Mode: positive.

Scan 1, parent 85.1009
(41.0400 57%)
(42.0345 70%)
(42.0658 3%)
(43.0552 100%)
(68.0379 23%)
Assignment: Composition C6H13+; not identified further. This ion alone may not settle the call. Observed at 0.2 min.

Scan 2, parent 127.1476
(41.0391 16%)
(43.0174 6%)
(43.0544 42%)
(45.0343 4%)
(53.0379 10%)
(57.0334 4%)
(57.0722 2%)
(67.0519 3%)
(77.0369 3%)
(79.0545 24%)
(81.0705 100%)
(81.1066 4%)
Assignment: Composition C9H19+; not identified further. Some main peaks are unassigned, so the spectrum may be mixed. Observed at 0.3 min.

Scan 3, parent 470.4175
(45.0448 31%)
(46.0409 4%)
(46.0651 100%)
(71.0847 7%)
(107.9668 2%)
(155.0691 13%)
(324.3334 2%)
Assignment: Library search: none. Formula: undetermined. Fragments with one fitting formula: 71.0847 C5H11+, 46.0651 C2H8N+. Observed at 0.3 min.

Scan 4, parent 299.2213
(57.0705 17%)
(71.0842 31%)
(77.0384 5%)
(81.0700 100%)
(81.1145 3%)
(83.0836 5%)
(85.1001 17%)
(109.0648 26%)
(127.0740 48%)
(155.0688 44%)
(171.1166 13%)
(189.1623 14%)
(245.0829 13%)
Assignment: Ion formula probably C17H31O4+. This spectrum alone may not be enough to confirm it. Observed at 0.4 min.

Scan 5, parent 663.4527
(221.8934 3%)
(269.2462 6%)
(383.1357 4%)
(433.9874 5%)
(436.0393 5%)
(439.2006 15%) <C26H32O4P+>
(447.3500 4%)
(495.2690 19%) <C30H40O4P+>
(551.3290 58%) <C34H48O4P+>
(552.3182 3%)
(607.3932 100%) <C38H56O4P+>
(607.4884 2%)
(616.0638 2%)
(663.4568 58%) <precursor>
Assignment: Likely Tris(2,4-di-tert-butylphenyl)phosphate, CC(C)(C)c1ccc(OP(=O)(Oc2ccc(C(C)(C)C)cc2C(C)(C)C)Oc2ccc(C(C)(C)C)cc2C(C)(C)C)c(C(C)(C)C)c1 (C42H63O4P, [M+H]+). Likely class: Organic phosphoric acids and derivatives. Observed at 0.5 min.
Possible structures for C42H63O4P [M+H]+ (probability): Tris(2,4-di-tert-butylphenyl)phosphate, CC(C)(C)c1ccc(OP(=O)(Oc2ccc(C(C)(C)C)cc2C(C)(C)C)Oc2ccc(C(C)(C)C)cc2C(C)(C)C)c(C(C)(C)C)c1 0.75; other 0.25

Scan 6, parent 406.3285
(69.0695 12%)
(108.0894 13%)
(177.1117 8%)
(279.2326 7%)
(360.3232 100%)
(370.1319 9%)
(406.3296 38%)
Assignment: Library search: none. Formula candidates: C20H44N3O5+, score 0.24. Precursor loses CH2O2 to 360.3232. Fragments with one fitting formula: 69.0695 C5H9+. Observed at 0.6 min.

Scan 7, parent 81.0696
(41.0391 100%) <C3H5+>
(51.0233 11%) <C4H3+>
(53.0390 67%) <C4H5+>
(55.0555 7%)
(65.0391 9%) <C5H5+>
(66.0463 6%)
(77.0382 22%)
(79.0544 30%)
(81.0699 40%) <precursor>
Assignment: Ion formula probably C6H9+. Observed at 0.6 min.

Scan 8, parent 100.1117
(44.0502 72%) <C2H6N+>
(55.0545 100%) <C4H7+>
(72.0818 34%) <C4H10N+>
(100.1123 47%) <precursor>
Assignment: C6H14N+; most likely C6H13N as [M+H]+. No structure assigned. Observed at 0.6 min.

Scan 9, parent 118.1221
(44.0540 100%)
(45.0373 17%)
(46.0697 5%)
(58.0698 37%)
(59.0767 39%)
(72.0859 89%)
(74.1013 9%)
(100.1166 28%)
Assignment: Composition C6H16NO+; not identified further. Some main peaks are unassigned, so the spectrum may be mixed. Observed at 0.9 min.

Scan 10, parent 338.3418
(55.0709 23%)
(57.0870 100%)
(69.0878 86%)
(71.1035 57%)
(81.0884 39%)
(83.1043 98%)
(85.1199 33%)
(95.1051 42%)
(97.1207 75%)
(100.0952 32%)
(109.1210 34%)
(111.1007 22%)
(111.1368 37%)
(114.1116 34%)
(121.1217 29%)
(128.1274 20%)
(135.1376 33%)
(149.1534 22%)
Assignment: Composition C22H44NO+; not identified further. This scan alone may not settle the call. Some main peaks are unassigned, so the spectrum may be mixed. Observed at 0.9 min.

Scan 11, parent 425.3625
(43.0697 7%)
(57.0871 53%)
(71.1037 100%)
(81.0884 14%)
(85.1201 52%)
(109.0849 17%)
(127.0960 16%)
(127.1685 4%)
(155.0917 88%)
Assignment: Composition C26H49O4+; not identified further. This scan alone may not settle the call. Some main peaks are unassigned, so the spectrum may be mixed. Observed at 0.9 min.

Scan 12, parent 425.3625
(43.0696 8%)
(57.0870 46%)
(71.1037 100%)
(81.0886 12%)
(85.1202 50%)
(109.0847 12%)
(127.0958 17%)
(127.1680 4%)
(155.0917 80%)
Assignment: Composition C26H49O4+; not identified further. This scan alone may not settle the call. Some main peaks are unassigned, so the spectrum may be mixed. Observed at 1.0 min.

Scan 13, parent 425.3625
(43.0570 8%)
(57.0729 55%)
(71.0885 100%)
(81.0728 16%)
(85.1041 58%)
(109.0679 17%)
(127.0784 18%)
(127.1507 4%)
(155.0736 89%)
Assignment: Ion formula probably C26H49O4+. This spectrum alone may not be enough to confirm it. Some main peaks are unassigned, so the spectrum may be mixed. Observed at 1.2 min.

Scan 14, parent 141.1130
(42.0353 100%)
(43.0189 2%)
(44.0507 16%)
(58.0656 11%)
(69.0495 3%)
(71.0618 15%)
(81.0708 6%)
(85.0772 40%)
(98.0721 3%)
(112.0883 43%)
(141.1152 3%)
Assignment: Ion formula probably C6H13N4+. This ion alone may not settle the call. Observed at 1.2 min.

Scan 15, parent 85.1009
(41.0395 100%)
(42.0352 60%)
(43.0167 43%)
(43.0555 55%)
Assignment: Ion formula probably C6H13+. This spectrum alone may not be enough to confirm it. Observed at 1.4 min.

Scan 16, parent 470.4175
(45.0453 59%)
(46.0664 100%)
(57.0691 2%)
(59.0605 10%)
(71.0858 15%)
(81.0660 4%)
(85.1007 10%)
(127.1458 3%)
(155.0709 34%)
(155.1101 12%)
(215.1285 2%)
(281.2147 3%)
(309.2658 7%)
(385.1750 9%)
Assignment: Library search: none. Formula: undetermined. Fragments with one fitting formula: 155.0709 C8H11O3+, 85.1007 C6H13+, 71.0858 C5H11+, 59.0605 C2H7N2+. Observed at 1.5 min.

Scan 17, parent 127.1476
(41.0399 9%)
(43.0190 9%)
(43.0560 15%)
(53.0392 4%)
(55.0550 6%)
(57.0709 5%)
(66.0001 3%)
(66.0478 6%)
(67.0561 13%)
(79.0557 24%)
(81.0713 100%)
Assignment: Ion formula probably C9H19+. This spectrum alone may not be enough to confirm it. Some main peaks are unassigned, so the spectrum may be mixed. Observed at 1.5 min.

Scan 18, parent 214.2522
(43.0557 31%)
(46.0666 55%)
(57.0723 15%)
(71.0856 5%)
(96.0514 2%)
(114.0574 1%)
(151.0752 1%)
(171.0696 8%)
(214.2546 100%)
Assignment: Composition C14H32N+; not identified further. This scan alone may not settle the call. Observed at 1.5 min.

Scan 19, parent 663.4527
(57.0715 7%)
(169.0447 2%)
(204.1413 5%)
(255.2351 6%)
(383.1329 2%)
(383.6838 4%)
(495.2647 40%) <C30H40O4P+>
(551.2782 7%)
(551.3281 52%) <C34H48O4P+>
(552.3359 8%)
(585.4840 4%)
(607.3932 100%) <C38H56O4P+>
(627.2105 4%)
(645.3171 3%)
(663.4542 100%) <precursor>
Assignment: Likely Tris(2,4-di-tert-butylphenyl)phosphate, CC(C)(C)c1ccc(OP(=O)(Oc2ccc(C(C)(C)C)cc2C(C)(C)C)Oc2ccc(C(C)(C)C)cc2C(C)(C)C)c(C(C)(C)C)c1 (C42H63O4P, [M+H]+). Likely class: Organic phosphoric acids and derivatives. Observed at 1.5 min.
Possible structures for C42H63O4P [M+H]+ (probability): Tris(2,4-di-tert-butylphenyl)phosphate, CC(C)(C)c1ccc(OP(=O)(Oc2ccc(C(C)(C)C)cc2C(C)(C)C)Oc2ccc(C(C)(C)C)cc2C(C)(C)C)c(C(C)(C)C)c1 0.75; other 0.25

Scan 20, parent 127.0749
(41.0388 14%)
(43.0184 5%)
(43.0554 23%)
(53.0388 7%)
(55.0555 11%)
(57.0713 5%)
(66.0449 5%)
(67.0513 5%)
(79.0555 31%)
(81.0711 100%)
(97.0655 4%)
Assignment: Ion formula probably C7H11O2+. This spectrum alone may not be enough to confirm it. Observed at 1.6 min.

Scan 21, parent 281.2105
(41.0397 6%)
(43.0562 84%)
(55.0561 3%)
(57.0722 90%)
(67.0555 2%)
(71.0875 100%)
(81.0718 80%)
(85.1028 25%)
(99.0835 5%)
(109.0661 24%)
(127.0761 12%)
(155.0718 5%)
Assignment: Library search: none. Formula: undetermined. Fragments with one fitting formula: 127.0761 C7H11O2+, 41.0397 C3H5+. Observed at 1.8 min.

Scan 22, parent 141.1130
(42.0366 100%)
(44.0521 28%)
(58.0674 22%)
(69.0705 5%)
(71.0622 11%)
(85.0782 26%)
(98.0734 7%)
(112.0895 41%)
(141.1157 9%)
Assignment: Composition C6H13N4+; not identified further. This scan alone may not settle the call. Some main peaks are unassigned, so the spectrum may be mixed. Observed at 1.9 min.

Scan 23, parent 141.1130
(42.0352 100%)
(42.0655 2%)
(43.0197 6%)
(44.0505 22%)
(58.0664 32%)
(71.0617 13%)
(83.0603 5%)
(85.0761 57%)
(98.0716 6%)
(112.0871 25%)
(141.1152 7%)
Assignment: Composition C6H13N4+; not identified further. This scan alone may not settle the call. Observed at 1.9 min.

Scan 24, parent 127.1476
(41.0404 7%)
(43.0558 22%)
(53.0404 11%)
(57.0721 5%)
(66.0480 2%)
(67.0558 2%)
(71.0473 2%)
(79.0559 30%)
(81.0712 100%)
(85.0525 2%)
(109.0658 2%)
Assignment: Ion formula probably C9H19+. This spectrum alone may not be enough to confirm it. Some main peaks are unassigned, so the spectrum may be mixed. Observed at 2.0 min.

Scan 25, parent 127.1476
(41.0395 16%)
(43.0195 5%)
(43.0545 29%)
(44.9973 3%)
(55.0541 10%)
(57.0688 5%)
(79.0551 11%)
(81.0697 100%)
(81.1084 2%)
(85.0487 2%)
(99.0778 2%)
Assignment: Composition C9H19+; not identified further. Some main peaks are unassigned, so the spectrum may be mixed. Observed at 2.1 min.

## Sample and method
Source: Homo sapiens
Acquired on: 6545 Q-TOF LC/MS
Sample: a blank or control run
Project: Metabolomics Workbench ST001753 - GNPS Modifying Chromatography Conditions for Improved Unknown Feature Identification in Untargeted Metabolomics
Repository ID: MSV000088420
